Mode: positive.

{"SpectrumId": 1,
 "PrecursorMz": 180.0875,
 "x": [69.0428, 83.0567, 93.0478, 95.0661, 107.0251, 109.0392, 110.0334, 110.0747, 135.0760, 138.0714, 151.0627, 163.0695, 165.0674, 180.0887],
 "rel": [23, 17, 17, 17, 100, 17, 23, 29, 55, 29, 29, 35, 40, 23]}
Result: The ion is C7H10N5O+. A better scan would help confirm this. Some main peaks are unassigned, so the spectrum may be mixed. Retention time: 8.1 min.

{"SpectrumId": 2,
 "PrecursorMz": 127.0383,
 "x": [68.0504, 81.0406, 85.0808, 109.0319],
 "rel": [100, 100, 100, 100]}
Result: Best ion formula, uncertain: C6H7O3+. Some main peaks are unassigned, so the spectrum may be mixed. Retention time: 8.0 min.

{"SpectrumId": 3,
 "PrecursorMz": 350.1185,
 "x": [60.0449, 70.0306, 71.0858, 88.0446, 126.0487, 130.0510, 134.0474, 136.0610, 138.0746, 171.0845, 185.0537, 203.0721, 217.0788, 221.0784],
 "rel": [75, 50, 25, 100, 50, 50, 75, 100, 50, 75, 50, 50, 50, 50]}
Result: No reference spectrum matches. No confident formula. Small ions: 71.0858 C5H11+, 60.0449 C2H6NO+. Retention time: 8.0 min.

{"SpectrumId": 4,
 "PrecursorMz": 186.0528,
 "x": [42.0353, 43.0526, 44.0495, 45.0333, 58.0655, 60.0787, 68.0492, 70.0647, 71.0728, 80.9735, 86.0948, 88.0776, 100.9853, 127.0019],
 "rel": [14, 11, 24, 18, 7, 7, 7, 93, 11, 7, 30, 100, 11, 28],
 "assignment": ["", "", "C2H6N+", "C2H5O+", "C3H8N+", "", "C4H6N+", "C4H8N+", "", "H2O3P+", "", "", "", ""]}
Result: The ion is C4H13NO5P+. Class: Organic phosphoric acids and derivatives. Confidence 0.94. The spectrum may be mixed. Retention time: 8.0 min.

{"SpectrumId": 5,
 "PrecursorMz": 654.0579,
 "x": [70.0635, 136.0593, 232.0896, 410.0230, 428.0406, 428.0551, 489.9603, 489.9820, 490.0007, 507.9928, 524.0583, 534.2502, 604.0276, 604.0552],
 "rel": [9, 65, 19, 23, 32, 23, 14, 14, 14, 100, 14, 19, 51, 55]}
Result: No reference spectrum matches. Ranked ion formulas (unconfirmed): C29H22NO13P2+ (90% of fragment height). Retention time: 8.0 min.

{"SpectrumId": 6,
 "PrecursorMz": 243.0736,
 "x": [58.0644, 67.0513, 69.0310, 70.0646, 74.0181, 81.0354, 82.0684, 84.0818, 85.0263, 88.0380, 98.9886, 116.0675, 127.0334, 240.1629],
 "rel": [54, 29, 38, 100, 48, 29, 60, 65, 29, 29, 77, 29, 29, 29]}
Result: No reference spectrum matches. No confident formula. Small ions: 88.0380 C3H6NO2+, 84.0818 C5H10N+, 70.0646 C4H8N+, 58.0644 C3H8N+. Commonly read as 84.0818 (lysine or pipecolate immonium), 70.0646 (proline immonium), though other structures fit. The spectrum may be mixed. Retention time: 8.0 min.

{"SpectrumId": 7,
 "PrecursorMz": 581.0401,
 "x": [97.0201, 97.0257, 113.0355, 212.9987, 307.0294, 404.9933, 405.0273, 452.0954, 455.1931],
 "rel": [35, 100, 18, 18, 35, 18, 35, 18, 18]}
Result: The ion is C15H23N2O18P2+. Retention time: 8.0 min.

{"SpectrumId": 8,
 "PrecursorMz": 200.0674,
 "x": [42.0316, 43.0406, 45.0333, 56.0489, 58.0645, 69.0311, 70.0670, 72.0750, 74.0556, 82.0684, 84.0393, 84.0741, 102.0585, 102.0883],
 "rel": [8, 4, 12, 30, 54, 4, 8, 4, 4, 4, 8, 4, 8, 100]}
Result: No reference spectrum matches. No confident formula. Small ions: 58.0645 C3H8N+, 56.0489 C3H6N+, 45.0333 C2H5O+. Retention time: 8.0 min.

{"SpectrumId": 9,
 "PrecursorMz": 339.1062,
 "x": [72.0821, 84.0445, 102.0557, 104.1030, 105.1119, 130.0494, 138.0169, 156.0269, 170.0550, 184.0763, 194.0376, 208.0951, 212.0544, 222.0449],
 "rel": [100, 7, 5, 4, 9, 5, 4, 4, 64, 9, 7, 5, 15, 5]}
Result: Best ion formula, uncertain: C8H25N2O8P2+. This ion alone may not settle the call. Retention time: 8.1 min.

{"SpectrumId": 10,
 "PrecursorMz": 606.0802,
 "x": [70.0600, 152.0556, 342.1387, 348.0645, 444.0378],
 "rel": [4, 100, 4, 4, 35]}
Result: [M+H]+ of C16H25N5O16P2; a weak lead is Guanosine diphosphate mannose, Nc1nc2c(ncn2C2OC(COP(=O)(O)OP(=O)(O)OC3OC(CO)C(O)C(O)C3O)C(O)C2O)c(=O)[nH]1 or something close to it. Confidence 0.55. Retention time: 8.0 min.
Ranked candidates for C16H25N5O16P2 [M+H]+: Guanosine diphosphate mannose, Nc1nc2c(ncn2C2OC(COP(=O)(O)OP(=O)(O)OC3OC(CO)C(O)C(O)C3O)C(O)C2O)c(=O)[nH]1 55%; Nc1nc2c(ncn2C2OC(COP(=O)(OC(CO)C(O)C(O)C(O)C=O)OP(=O)(O)O)C(O)C2O)c(=O)[nH]1 4%; other 41%

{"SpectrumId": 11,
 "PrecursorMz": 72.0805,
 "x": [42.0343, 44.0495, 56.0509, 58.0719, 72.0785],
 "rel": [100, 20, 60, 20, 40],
 "assignment": ["C2H4N+ loss of C2H6", "C2H6N+ loss of C2H4", "", "", ""]}
Result: The ion is C4H10N+. May be an in-source fragment. Confidence 1.00. Retention time: 8.1 min.

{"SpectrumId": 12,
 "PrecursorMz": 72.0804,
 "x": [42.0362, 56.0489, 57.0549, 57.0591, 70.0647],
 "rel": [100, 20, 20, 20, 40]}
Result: The ion is C4H10N+. May be an in-source fragment. Some main peaks are unassigned, so the spectrum may be mixed. Retention time: 8.0 min.

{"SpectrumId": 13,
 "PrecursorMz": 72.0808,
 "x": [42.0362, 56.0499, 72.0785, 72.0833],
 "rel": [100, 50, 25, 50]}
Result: The ion is C4H10N+. A better scan would help confirm this. Retention time: 8.0 min.

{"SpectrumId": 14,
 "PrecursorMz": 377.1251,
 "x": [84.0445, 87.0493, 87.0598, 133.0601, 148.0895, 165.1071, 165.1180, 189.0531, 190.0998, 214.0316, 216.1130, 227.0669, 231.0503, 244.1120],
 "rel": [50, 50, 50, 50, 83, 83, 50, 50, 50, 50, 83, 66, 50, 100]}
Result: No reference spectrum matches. No confident formula. Small ions: 84.0445 C4H6NO+. Commonly read as 84.0445 (glutamate or glutamine fragment), though other structures fit. Retention time: 8.0 min.

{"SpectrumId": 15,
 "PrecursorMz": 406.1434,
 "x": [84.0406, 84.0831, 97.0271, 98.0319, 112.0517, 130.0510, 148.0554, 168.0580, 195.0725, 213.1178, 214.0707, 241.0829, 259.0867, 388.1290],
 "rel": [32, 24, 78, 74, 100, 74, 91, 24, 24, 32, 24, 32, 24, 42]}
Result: The ion is C15H24N3O10+. A better scan would help confirm this. The spectrum may be mixed. Retention time: 8.1 min.

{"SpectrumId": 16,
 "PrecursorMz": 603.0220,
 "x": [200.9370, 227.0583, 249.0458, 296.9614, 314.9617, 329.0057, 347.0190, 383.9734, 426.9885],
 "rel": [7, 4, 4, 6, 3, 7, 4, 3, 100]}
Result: [M+Na]+ of C15H22N2O18P2; a weak lead is Uridine 5'-diphosphoglucuronic acid, O=C(O)C1OC(OP(=O)(O)OP(=O)(O)OCC2OC(n3ccc(=O)[nH]c3=O)C(O)C2O)C(O)C(O)C1O or something close to it. Confidence 0.51. Retention time: 8.0 min.
Ranked candidates for C15H22N2O18P2 [M+Na]+: Uridine 5'-diphosphoglucuronic acid, O=C(O)C1OC(OP(=O)(O)OP(=O)(O)OCC2OC(n3ccc(=O)[nH]c3=O)C(O)C2O)C(O)C(O)C1O 51%; O=CC(O)C(O)C(O)C(O)C(=O)OP(=O)(OCC1OC(n2ccc(=O)[nH]c2=O)C(O)C1O)OP(=O)(O)O 5%; O=C(OP(=O)(OCC1OC(n2ccc(=O)[nH]c2=O)C(O)C1O)OP(=O)(O)O)C1OC(O)C(O)C(O)C1O 4%; O=C(OC1C(COP(=O)(O)OP(=O)(O)O)OC(n2ccc(=O)[nH]c2=O)C1O)C(=O)C(O)C(O)C(O)CO 4%; O=C(O)C1OC(n2c(=O)ccn(C3OC(COP(=O)(O)OP(=O)(O)O)C(O)C3O)c2=O)C(O)C(O)C1O (in silico) 3%; other 33%

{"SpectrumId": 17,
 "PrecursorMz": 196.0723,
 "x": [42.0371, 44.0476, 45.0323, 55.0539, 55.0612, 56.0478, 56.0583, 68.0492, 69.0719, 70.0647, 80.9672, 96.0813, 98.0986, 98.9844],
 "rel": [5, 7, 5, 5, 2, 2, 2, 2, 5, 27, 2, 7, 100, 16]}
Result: Best ion formula, uncertain: C6H15NO4P+. A better scan would help confirm this. Some main peaks are unassigned, so the spectrum may be mixed. Retention time: 8.0 min.

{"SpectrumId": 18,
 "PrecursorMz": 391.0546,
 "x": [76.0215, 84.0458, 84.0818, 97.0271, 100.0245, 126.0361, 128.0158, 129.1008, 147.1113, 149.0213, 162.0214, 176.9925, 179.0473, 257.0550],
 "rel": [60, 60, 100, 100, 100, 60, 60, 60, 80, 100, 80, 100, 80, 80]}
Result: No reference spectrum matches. No confident formula. Small ions: 147.1113 C6H15N2O2+, 84.0818 C5H10N+. Commonly read as 84.0818 (lysine or pipecolate immonium), though other structures fit. Retention time: 8.0 min.

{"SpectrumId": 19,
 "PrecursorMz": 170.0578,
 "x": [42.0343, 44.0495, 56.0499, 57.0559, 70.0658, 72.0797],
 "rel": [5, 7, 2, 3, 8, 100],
 "assignment": ["C2H4N+", "C2H6N+", "", "", "C4H8N+ loss of H5O4P", "C4H10N+ from *CCN(C)C"]}
Result: Likely Demanyl phosphate, CN(C)CCOP(=O)(O)O (C4H12NO4P, [M+H]+). Class: Organic phosphoric acids and derivatives. Confidence 0.79. Retention time: 8.1 min.
Ranked candidates for C4H12NO4P [M+H]+: Demanyl phosphate, CN(C)CCOP(=O)(O)O 79%; other 21%

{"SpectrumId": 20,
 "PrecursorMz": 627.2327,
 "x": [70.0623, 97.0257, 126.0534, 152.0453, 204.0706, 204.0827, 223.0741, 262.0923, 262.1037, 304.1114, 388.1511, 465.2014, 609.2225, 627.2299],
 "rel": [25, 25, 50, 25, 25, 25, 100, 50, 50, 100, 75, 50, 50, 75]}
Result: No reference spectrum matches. Ranked ion formulas (unconfirmed): C23H39N4O16+ (84% of fragment height). Mass differences fit H2O to 609.2225. The spectrum may be mixed. Retention time: 8.0 min.

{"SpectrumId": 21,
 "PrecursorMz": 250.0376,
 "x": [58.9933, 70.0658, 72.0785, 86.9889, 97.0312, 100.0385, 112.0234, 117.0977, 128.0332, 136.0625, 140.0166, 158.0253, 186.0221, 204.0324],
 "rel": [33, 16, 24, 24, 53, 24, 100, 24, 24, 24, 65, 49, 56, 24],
 "assignment": ["", "C4H8N+", "", "C3H3OS+", "", "C4H6NO2+", "CH6NO5+", "", "C5H6NO3+", "", "C6H6NOS+", "", "C7H8NO3S+ loss of CH2O2 + H2O", "C7H10NO4S+ loss of CH2O2"]}
Result: Likely formula C8H11NO6S ([M+H]+, ion C8H12NO6S+). Confidence 0.76. The spectrum may be mixed. Retention time: 8.0 min.
Ranked candidates for C8H11NO6S [M+H]+: O=C(O)CCC(=O)C(=O)NC(CS)C(=O)O (in silico) 7%; O=C(CCC(=O)C(=O)O)NC(CS)C(=O)O (in silico) 4%; other 89%

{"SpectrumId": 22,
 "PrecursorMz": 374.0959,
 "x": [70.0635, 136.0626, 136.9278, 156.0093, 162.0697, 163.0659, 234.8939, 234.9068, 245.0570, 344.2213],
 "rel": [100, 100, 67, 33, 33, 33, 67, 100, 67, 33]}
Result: The ion is C12H21N3NaO7S+. This ion alone may not settle the call. Retention time: 8.0 min.

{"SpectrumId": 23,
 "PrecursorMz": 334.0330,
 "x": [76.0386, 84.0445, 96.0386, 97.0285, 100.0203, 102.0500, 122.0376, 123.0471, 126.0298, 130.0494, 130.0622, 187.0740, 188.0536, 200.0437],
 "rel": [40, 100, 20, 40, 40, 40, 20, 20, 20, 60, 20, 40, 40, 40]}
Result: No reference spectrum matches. Ranked ion formulas (unconfirmed): C10H12N3O8S+ (86% of fragment height). Small ions: 130.0494 C5H8NO3+, 84.0445 C4H6NO+, 76.0386 C2H6NO2+. Commonly read as 84.0445 (glutamate or glutamine fragment), though other structures fit. The spectrum may be mixed. Retention time: 8.0 min.

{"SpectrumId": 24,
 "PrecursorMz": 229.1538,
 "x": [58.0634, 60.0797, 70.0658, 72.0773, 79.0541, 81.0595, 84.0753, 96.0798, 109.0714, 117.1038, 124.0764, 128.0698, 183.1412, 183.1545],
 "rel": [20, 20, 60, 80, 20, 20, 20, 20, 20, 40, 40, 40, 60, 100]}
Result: Best ion formula, uncertain: C11H21N2O3+. A better scan would help confirm this. Some main peaks are unassigned, so the spectrum may be mixed. Retention time: 8.1 min.

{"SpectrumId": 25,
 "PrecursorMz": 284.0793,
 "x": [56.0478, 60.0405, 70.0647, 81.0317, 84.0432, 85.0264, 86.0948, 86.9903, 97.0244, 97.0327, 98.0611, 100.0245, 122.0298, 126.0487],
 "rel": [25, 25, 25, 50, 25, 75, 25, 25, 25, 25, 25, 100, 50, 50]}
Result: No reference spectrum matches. No confident formula. Small ions: 98.0611 C5H8NO+, 70.0647 C4H8N+. Commonly read as 70.0647 (proline immonium), though other structures fit. Retention time: 8.0 min.

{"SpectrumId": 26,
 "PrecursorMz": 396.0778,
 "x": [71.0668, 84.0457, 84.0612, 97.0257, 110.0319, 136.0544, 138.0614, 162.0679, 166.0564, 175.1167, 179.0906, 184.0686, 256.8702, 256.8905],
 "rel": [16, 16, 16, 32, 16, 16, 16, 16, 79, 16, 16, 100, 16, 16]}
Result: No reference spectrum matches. No confident formula. Retention time: 8.0 min.

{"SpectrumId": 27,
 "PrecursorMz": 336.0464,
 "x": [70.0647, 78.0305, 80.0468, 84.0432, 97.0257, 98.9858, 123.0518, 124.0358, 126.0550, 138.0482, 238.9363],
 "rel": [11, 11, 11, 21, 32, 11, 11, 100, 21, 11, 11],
 "assignment": ["C4H8N+", "", "", "C4H6NO+", "", "", "", "", "C6H8NO2+", "", ""]}
Result: Likely nicotinate mononucleotide, O=C([O-])c1ccc[n+](C2OC(COP(=O)(O)O)C(O)C2O)c1 (C11H14NO9P, [M+H]+). Class: Pyrimidine nucleotides. Confidence 0.84. Retention time: 8.0 min.
Ranked candidates for C11H14NO9P [M+H]+: nicotinate mononucleotide, O=C([O-])c1ccc[n+](C2OC(COP(=O)(O)O)C(O)C2O)c1 84%; O=C(O)c1cccc[n+]1C1OC(COP(=O)([O-])O)C(O)C1O 5%; O=C(OC1OC(COP(=O)(O)O)C(O)C1O)c1cccnc1 5%; other 6%

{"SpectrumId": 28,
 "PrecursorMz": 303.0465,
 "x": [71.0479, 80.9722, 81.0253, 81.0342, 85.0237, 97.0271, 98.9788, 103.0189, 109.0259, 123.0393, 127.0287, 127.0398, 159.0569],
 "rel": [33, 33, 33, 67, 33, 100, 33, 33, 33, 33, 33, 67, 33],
 "assignment": ["C4H7O+", "H2O3P+", "", "C5H5O+", "", "C5H5O2+", "", "", "", "", "", "C6H7O3+", ""]}
Result: Best ion formula, uncertain: C8H16O10P+. A better scan would help confirm this. Confidence 0.81. Retention time: 8.0 min.
Ranked candidates for C8H15O10P [M+H]+: O=CCOC1OC(COP(=O)(O)O)C(O)C(O)C1O 4%; COC1(C(=O)O)CC(O)C(O)C(COP(=O)(O)O)O1 4%; O=C(O)CC1OC(COP(=O)(O)O)C(O)C(O)C1O 3%; other 89%

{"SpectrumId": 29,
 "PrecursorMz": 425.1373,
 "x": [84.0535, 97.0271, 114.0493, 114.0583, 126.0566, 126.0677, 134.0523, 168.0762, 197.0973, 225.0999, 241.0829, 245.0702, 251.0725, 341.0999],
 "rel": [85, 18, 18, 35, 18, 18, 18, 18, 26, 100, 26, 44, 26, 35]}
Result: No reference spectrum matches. No confident formula. The spectrum may be mixed. Retention time: 8.0 min.

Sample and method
Sample origin: Homo sapiens
Instrument: ABI Sciex 6600 TripleTOF
Study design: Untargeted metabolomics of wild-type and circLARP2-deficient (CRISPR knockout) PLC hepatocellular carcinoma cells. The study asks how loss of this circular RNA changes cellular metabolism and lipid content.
Material: Cultured cells
Strain: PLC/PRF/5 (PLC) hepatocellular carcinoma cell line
Genotype: circLARP2 knockout
Sample: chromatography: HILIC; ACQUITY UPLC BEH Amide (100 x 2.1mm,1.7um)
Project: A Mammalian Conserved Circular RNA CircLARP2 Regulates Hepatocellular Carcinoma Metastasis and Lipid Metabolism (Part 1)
